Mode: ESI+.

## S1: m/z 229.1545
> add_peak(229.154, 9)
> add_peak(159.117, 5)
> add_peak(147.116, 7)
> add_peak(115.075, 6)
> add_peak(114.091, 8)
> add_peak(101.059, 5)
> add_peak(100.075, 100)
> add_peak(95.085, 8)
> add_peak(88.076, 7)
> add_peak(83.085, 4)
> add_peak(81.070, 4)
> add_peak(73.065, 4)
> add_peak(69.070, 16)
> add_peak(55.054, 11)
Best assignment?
Tentative composition C11H21N2O3+. This spectrum alone may not be enough to confirm it. RT = 42.1 min

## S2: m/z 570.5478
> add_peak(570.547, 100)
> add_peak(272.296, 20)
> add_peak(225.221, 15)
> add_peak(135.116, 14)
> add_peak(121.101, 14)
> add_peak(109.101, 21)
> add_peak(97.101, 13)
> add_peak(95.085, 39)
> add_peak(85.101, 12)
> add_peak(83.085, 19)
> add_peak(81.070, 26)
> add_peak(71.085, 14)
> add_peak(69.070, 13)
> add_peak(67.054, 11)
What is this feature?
By mass alone: 109.101 C8H13+, 95.085 C7H11+, 81.070 C6H9+. RT = 42.1 min

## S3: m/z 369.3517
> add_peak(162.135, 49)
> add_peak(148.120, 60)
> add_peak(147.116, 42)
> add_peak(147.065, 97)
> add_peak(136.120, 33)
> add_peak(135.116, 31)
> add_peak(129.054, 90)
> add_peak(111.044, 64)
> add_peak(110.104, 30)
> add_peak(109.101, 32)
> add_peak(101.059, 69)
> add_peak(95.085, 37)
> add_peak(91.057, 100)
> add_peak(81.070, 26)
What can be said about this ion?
Tentative composition C27H45+. Possibly formed in the source. Some main peaks are unassigned, so the spectrum may be mixed. RT = 42.1 min

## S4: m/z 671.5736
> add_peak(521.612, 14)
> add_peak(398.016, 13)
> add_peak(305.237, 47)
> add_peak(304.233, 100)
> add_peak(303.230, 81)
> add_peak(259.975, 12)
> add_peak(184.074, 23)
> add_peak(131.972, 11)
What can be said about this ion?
Composition C45H76NaO2+; not identified further. A better scan would help confirm this. Some main peaks are unassigned, so the spectrum may be mixed. RT = 42.1 min

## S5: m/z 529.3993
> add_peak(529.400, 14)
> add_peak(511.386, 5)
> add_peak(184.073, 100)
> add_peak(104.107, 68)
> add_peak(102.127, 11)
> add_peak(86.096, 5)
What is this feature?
Formula candidates: C32H53N2O4+ 0.80. By mass alone: 104.107 C5H14NO+, 102.127 C6H16N+, 86.096 C5H12N+. Commonly read as 104.107 (choline), though other structures fit. RT = 42.2 min

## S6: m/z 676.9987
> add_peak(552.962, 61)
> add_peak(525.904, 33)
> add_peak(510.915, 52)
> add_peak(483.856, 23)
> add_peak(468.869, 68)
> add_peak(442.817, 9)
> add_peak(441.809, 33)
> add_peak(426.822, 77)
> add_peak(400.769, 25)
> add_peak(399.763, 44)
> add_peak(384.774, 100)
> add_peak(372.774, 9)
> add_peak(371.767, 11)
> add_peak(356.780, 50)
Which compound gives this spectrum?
Reads as inorganic or metal-containing ion. RT = 42.2 min

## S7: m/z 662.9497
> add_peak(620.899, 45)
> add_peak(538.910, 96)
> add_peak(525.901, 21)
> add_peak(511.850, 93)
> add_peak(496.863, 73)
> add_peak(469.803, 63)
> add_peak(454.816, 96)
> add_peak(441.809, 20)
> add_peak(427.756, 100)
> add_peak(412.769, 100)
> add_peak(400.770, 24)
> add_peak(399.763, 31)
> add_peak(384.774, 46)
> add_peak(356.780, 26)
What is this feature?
Reads as inorganic or metal-containing ion. RT = 42.2 min

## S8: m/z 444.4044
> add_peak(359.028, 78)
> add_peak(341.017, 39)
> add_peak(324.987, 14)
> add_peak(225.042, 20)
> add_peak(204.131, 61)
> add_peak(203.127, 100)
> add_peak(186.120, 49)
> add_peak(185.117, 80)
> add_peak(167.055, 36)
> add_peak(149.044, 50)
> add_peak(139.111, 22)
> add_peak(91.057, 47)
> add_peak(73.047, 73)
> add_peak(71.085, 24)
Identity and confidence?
Likely formula C26H50O4 ([M+NH4]+, ion C26H54NO4+). Some main peaks are unassigned, so the spectrum may be mixed. RT = 42.2 min

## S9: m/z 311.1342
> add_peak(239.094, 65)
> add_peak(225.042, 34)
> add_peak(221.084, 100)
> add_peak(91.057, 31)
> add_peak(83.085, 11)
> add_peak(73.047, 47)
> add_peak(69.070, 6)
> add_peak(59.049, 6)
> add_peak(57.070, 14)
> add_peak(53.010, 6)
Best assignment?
Reads as siloxane background ion. RT = 42.2 min

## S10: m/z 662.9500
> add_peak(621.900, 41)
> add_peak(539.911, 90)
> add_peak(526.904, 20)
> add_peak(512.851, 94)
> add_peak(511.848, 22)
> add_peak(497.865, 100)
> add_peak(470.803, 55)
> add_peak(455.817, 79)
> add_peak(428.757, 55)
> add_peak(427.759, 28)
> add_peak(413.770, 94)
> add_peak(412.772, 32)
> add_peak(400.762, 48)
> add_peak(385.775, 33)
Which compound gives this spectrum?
Reads as inorganic or metal-containing ion. RT = 42.2 min

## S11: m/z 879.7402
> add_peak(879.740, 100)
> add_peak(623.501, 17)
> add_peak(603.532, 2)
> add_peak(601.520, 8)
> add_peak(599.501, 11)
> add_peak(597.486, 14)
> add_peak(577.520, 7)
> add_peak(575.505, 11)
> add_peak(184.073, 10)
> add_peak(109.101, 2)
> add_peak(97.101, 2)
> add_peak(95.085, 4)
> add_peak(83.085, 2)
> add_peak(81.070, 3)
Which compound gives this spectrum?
By mass alone: 97.101 C7H13+, 95.085 C7H11+, 81.070 C6H9+. RT = 42.2 min

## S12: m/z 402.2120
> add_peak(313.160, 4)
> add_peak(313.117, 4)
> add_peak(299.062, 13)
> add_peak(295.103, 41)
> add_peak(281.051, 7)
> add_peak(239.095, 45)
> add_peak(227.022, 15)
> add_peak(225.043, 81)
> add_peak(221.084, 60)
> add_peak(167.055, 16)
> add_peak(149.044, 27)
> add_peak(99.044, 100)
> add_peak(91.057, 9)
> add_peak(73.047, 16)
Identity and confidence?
Reads as siloxane background ion. RT = 42.3 min

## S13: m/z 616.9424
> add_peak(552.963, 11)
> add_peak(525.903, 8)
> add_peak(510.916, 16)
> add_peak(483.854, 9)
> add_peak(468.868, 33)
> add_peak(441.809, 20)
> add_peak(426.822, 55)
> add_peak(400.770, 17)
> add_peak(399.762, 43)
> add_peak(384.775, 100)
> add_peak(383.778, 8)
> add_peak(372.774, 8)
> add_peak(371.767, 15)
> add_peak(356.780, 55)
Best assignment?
Reads as inorganic or metal-containing ion. RT = 42.3 min

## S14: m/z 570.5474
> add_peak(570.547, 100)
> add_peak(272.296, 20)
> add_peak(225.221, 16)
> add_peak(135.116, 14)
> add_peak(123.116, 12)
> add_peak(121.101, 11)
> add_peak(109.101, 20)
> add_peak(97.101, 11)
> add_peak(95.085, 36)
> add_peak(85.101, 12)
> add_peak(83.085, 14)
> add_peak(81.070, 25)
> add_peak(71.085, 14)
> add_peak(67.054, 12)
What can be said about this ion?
By mass alone: 109.101 C8H13+, 95.085 C7H11+, 81.070 C6H9+. RT = 42.3 min

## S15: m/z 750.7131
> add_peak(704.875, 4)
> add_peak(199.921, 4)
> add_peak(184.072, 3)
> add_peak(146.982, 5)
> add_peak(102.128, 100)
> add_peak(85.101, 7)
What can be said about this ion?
Formula candidates: C51H92NO2+ 0.66. By mass alone: 102.128 C6H16N+, 85.101 C6H13+. RT = 42.3 min

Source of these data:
Organism or sample type: Homo sapiens
Instrument: Orbitrap Eclipse
Study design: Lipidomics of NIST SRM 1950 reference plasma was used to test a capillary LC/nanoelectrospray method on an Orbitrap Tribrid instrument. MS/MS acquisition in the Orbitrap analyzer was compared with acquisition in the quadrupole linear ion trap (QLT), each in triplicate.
Sample metadata: material: plasma (NIST SRM 1950 reference material)
Title: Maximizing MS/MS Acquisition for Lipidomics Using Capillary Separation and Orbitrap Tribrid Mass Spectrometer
